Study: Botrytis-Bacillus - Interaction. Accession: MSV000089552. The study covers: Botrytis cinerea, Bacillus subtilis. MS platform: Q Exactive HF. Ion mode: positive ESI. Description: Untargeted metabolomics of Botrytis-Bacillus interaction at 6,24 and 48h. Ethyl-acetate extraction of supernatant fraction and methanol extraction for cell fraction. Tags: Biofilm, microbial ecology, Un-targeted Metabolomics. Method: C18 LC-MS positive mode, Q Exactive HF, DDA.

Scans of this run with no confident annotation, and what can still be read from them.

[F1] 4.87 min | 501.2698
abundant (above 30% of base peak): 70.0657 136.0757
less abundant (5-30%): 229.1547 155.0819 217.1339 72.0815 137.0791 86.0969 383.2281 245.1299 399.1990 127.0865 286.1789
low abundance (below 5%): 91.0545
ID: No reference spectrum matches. No confident formula. Fragments with one fitting formula: 155.0819 C7H11N2O2+, 136.0757 C8H10NO+, 127.0865 C6H11N2O+, 86.0969 C5H12N+. Often a marker: 136.0757 (tyrosine immonium); isomers are possible.

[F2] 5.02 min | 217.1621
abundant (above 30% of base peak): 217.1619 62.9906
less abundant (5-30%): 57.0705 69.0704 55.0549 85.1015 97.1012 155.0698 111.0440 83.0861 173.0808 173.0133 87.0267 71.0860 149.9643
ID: C12H25OS+; most likely C12H24OS as [M+H]+. No structure assigned. (p = 0.77).
Chance of each structure for C12H24OS [M+H]+: CCCCCCCCCCCC=S=O (in silico): 17% | none of these: 83%
Assigned peaks: m/z 217.1619 C12H25OS+ (precursor) | m/z 97.1012 C7H13+ | m/z 87.0267 C4H7S+ | m/z 85.1015 C6H13+ | m/z 83.0861 C6H11+ | m/z 71.0860 C5H11+ | m/z 69.0704 C5H9+ | m/z 62.9906 CH3OS+ | m/z 57.0705 C4H9+ | m/z 55.0549 C4H7+

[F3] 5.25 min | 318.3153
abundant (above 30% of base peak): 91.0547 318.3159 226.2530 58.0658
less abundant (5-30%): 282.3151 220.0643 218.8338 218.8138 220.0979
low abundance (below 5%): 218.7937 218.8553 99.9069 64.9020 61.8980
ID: Likely Benzalkonium, CCCCCCCCCCCCC[N+](C)(C)Cc1ccccc1 or a close isomer (C22H40N, [M]+). Likely class: Benzene and substituted derivatives. (p = 0.78).
Chance of each structure for C22H40N [M]+: Benzalkonium, CCCCCCCCCCCCC[N+](C)(C)Cc1ccccc1: 78% | none of these: 22%
Assigned peaks: m/z 318.3159 C22H40N+ (precursor) | m/z 226.2530 C15H32N+ (loss of C7H8) | m/z 91.0547 C7H7+ | m/z 58.0658 C3H8N+

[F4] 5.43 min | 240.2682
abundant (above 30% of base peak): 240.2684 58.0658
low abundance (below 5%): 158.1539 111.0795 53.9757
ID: C16H34N+; most likely C16H33N as [M+H]+. No structure assigned. (p = 0.78).
Assigned peaks: m/z 240.2684 C16H34N+ (precursor) | m/z 58.0658 C3H8N+

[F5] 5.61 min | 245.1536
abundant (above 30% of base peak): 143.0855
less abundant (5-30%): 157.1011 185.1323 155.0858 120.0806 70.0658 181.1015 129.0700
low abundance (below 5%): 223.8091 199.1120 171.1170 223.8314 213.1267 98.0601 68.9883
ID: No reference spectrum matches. No confident formula. Neutral losses: C2H4O2 to 185.1323. Fragments with one fitting formula: 157.1011 C12H13+, 155.0858 C12H11+, 143.0855 C11H11+, 129.0700 C10H9+.

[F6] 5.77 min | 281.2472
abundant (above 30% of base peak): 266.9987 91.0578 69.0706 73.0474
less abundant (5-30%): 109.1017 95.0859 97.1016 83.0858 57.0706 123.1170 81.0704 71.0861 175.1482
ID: The ion is C18H33O2+.

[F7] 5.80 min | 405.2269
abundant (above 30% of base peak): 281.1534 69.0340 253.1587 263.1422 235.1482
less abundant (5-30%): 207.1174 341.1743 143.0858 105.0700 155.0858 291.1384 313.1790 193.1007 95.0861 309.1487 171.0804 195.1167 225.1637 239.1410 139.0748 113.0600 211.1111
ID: C23H33O6+; most likely C23H32O6 as [M+H]+. No structure assigned. (p = 0.79).
Assigned peaks: m/z 341.1743 C21H25O4+ (loss of C2H8O2) | m/z 309.1487 C20H21O3+ (loss of C3H12O3) | m/z 291.1384 C20H19O2+ | m/z 253.1587 C18H21O+ | m/z 225.1637 C17H21+ | m/z 211.1111 C15H15O+ | m/z 207.1174 C16H15+ | m/z 195.1167 C15H15+ | m/z 193.1007 C15H13+ | m/z 171.0804 C12H11O+ | m/z 155.0858 C12H11+ | m/z 143.0858 C11H11+ | m/z 139.0748 C8H11O2+ | m/z 113.0600 C6H9O2+ | m/z 105.0700 C8H9+ | m/z 95.0861 C7H11+ | m/z 69.0340 C4H5O+

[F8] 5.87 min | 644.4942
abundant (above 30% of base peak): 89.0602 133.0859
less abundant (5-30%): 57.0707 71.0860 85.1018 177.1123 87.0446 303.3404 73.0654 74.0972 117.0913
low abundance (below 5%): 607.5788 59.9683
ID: Tentatively CCCCCCCCCCCCOCCOCCOCCOCCOCCOCCOCCOCCOCCOCCO or a related isomer (C32H66O11, [M+NH4]+). Likely class: Organooxygen compounds. (p = 0.53).
Chance of each structure for C32H66O11 [M+NH4]+: CCCCCCCCCCCCOCCOCCOCCOCCOCCOCCOCCOCCOCCOCCO: 53% | none of these: 47%
Assigned peaks: m/z 177.1123 C8H17O4+ | m/z 133.0859 C6H13O3+ | m/z 117.0913 C6H13O2+ | m/z 89.0602 C4H9O2+ | m/z 87.0446 C4H7O2+ | m/z 85.1018 C6H13+ | m/z 73.0654 C4H9O+ | m/z 71.0860 C5H11+ | m/z 57.0707 C4H9+

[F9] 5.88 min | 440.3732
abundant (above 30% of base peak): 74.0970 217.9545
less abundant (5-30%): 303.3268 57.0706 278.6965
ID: Tentative composition C26H50NO4+. (p = 0.87).
Assigned peaks: m/z 74.0970 C4H12N+ | m/z 57.0706 C4H9+

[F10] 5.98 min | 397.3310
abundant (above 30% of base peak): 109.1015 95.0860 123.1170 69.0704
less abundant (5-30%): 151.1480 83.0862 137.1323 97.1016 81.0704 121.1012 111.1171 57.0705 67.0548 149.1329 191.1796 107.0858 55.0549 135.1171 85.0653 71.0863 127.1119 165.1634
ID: C24H45O4+; most likely C24H44O4 as [M+H]+. No structure assigned. (p = 0.82).
Assigned peaks: m/z 191.1796 C14H23+ | m/z 165.1634 C12H21+ | m/z 151.1480 C11H19+ | m/z 149.1329 C11H17+ | m/z 137.1323 C10H17+ | m/z 135.1171 C10H15+ | m/z 127.1119 C8H15O+ | m/z 123.1170 C9H15+ | m/z 121.1012 C9H13+ | m/z 111.1171 C8H15+ | m/z 109.1015 C8H13+ | m/z 107.0858 C8H11+ | m/z 97.1016 C7H13+ | m/z 95.0860 C7H11+ | m/z 85.0653 C5H9O+ | m/z 83.0862 C6H11+ | m/z 81.0704 C6H9+ | m/z 71.0863 C5H11+ | m/z 69.0704 C5H9+ | m/z 67.0548 C5H7+ | m/z 57.0705 C4H9+ | m/z 55.0549 C4H7+

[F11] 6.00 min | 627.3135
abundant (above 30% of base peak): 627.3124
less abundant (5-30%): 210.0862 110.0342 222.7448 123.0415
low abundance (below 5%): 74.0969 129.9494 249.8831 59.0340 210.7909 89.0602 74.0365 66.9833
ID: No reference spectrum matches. No confident formula. Fragments with one fitting formula: 89.0602 C4H9O2+, 74.0969 C4H12N+. Often a marker: 89.0602 (polyethylene glycol unit); isomers are possible.

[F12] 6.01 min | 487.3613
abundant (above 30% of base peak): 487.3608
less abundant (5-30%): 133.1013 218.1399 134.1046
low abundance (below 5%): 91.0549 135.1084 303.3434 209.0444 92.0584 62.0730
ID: Tentative composition C25H52NaO7+. This ion alone may not settle the call.

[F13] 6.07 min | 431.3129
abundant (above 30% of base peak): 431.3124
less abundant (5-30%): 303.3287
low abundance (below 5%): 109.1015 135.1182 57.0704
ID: Tentative composition C25H44NaO4+. This ion alone may not settle the call.

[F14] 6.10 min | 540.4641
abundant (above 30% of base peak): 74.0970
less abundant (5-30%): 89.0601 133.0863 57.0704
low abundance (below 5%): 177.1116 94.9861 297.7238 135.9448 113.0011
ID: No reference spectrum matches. No confident formula. Fragments with one fitting formula: 133.0863 C6H13O3+, 89.0601 C4H9O2+, 74.0970 C4H12N+, 57.0704 C4H9+. Often a marker: 133.0863 (polyethylene glycol unit), 89.0601 (polyethylene glycol unit); isomers are possible.

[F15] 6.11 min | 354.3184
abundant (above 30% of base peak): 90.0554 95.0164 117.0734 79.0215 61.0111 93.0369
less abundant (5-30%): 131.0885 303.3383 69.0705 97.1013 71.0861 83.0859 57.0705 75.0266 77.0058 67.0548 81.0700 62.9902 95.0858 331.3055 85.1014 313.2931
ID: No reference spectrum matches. No confident formula. Fragments with one fitting formula: 97.1013 C7H13+, 95.0858 C7H11+, 90.0554 C3H8NO2+, 85.1014 C6H13+, 83.0859 C6H11+, 81.0700 C6H9+, 71.0861 C5H11+.

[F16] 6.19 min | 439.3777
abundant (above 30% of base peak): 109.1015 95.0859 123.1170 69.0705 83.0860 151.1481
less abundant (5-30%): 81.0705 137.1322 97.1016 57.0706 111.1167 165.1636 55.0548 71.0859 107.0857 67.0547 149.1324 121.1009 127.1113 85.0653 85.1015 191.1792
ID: C27H51O4+; most likely C27H50O4 as [M+H]+. No structure assigned. (p = 0.81).
Assigned peaks: m/z 191.1792 C14H23+ | m/z 165.1636 C12H21+ | m/z 151.1481 C11H19+ | m/z 149.1324 C11H17+ | m/z 137.1322 C10H17+ | m/z 127.1113 C8H15O+ | m/z 123.1170 C9H15+ | m/z 121.1009 C9H13+ | m/z 111.1167 C8H15+ | m/z 109.1015 C8H13+ | m/z 107.0857 C8H11+ | m/z 97.1016 C7H13+ | m/z 95.0859 C7H11+ | m/z 85.1015 C6H13+ | m/z 85.0653 C5H9O+ | m/z 83.0860 C6H11+ | m/z 81.0705 C6H9+ | m/z 71.0859 C5H11+ | m/z 69.0705 C5H9+ | m/z 67.0547 C5H7+ | m/z 57.0706 C4H9+ | m/z 55.0548 C4H7+

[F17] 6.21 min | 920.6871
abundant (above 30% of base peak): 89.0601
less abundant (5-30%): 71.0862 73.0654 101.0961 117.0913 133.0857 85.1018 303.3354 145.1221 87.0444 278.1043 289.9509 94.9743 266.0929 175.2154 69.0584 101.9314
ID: Likely CCCCCCCCCCCCCCCCOCCOCCOCCOCCOCCOCCOCCOCCOCCOCCOCCOCCOCCOCCOCCO or a close isomer (C46H94O16, [M+NH4]+). (p = 0.70).
Chance of each structure for C46H94O16 [M+NH4]+: CCCCCCCCCCCCCCCCOCCOCCOCCOCCOCCOCCOCCOCCOCCOCCOCCOCCOCCOCCOCCO: 70% | none of these: 30%
Assigned peaks: m/z 145.1221 C8H17O2+ | m/z 133.0857 C6H13O3+ | m/z 117.0913 C6H13O2+ | m/z 101.0961 C6H13O+ | m/z 89.0601 C4H9O2+ | m/z 87.0444 C4H7O2+ | m/z 85.1018 C6H13+ | m/z 73.0654 C4H9O+ | m/z 71.0862 C5H11+

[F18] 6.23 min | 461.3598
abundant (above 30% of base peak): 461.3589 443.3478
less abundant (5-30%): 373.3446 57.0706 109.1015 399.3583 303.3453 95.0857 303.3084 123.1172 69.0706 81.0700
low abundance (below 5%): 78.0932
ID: Tentative composition C27H50NaO4+. This ion alone may not settle the call.

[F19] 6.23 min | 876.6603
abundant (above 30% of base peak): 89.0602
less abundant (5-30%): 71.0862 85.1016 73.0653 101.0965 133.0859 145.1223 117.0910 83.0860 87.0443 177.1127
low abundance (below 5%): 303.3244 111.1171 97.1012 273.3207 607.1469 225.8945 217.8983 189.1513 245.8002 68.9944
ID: Tentatively CCCCCCCCCCCCCCCCOCCOCCOCCOCCOCCOCCOCCOCCOCCOCCOCCOCCOCCOCCO or a related isomer (C44H90O15, [M+NH4]+). Likely class: Organooxygen compounds. (p = 0.59).
Chance of each structure for C44H90O15 [M+NH4]+: CCCCCCCCCCCCCCCCOCCOCCOCCOCCOCCOCCOCCOCCOCCOCCOCCOCCOCCOCCO: 59% | none of these: 41%
Assigned peaks: m/z 177.1127 C8H17O4+ | m/z 145.1223 C8H17O2+ | m/z 133.0859 C6H13O3+ | m/z 117.0910 C6H13O2+ | m/z 101.0965 C6H13O+ | m/z 89.0602 C4H9O2+ | m/z 87.0443 C4H7O2+ | m/z 85.1016 C6H13+ | m/z 83.0860 C6H11+ | m/z 73.0653 C4H9O+ | m/z 71.0862 C5H11+

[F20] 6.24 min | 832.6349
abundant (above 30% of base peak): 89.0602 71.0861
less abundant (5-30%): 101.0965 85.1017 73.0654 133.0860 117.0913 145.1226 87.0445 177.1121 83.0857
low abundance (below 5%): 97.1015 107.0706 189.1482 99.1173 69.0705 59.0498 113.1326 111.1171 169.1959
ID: Tentatively CCCCCCCCCCCCCCCCOCCOCCOCCOCCOCCOCCOCCOCCOCCOCCOCCOCCOCCO or a related isomer (C42H86O14, [M+NH4]+). Likely class: Organooxygen compounds. (p = 0.56).
Chance of each structure for C42H86O14 [M+NH4]+: CCCCCCCCCCCCCCCCOCCOCCOCCOCCOCCOCCOCCOCCOCCOCCOCCOCCOCCO: 56% | none of these: 44%
Assigned peaks: m/z 189.1482 C10H21O3+ | m/z 177.1121 C8H17O4+ | m/z 145.1226 C8H17O2+ | m/z 133.0860 C6H13O3+ | m/z 117.0913 C6H13O2+ | m/z 107.0706 C4H11O3+ | m/z 101.0965 C6H13O+ | m/z 97.1015 C7H13+ | m/z 89.0602 C4H9O2+ | m/z 87.0445 C4H7O2+ | m/z 85.1017 C6H13+ | m/z 83.0857 C6H11+ | m/z 73.0654 C4H9O+ | m/z 71.0861 C5H11+

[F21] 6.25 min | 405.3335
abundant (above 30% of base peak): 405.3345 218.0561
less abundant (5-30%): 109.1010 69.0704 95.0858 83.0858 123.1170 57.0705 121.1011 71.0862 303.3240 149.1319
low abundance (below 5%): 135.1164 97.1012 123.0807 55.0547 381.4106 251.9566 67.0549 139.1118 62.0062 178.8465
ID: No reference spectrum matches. No confident formula. Fragments with one fitting formula: 139.1118 C9H15O+, 123.1170 C9H15+, 123.0807 C8H11O+, 121.1011 C9H13+, 109.1010 C8H13+, 97.1012 C7H13+, 95.0858 C7H11+, 83.0858 C6H11+, 69.0704 C5H9+, 55.0547 C4H7+.

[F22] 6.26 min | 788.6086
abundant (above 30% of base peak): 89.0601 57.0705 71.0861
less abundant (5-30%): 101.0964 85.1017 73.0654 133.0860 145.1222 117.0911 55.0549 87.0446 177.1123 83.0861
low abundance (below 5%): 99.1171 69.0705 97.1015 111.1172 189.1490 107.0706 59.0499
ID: Tentatively CCCCCCCCCCCCCCCCOCCOCCOCCOCCOCCOCCOCCOCCOCCOCCOCCOCCO or a related isomer (C40H82O13, [M+NH4]+). Likely class: Organooxygen compounds. (p = 0.52).
Chance of each structure for C40H82O13 [M+NH4]+: CCCCCCCCCCCCCCCCOCCOCCOCCOCCOCCOCCOCCOCCOCCOCCOCCOCCO: 52% | CCCCCCCCCCCCC(CC)COCCOCCOCCOCCOCCOCCOCCOCCOCCOCCOCCOCCO: 3% | none of these: 45%
Assigned peaks: m/z 177.1123 C8H17O4+ | m/z 145.1222 C8H17O2+ | m/z 133.0860 C6H13O3+ | m/z 117.0911 C6H13O2+ | m/z 101.0964 C6H13O+ | m/z 89.0601 C4H9O2+ | m/z 87.0446 C4H7O2+ | m/z 85.1017 C6H13+ | m/z 83.0861 C6H11+ | m/z 73.0654 C4H9O+ | m/z 71.0861 C5H11+ | m/z 57.0705 C4H9+ | m/z 55.0549 C4H7+
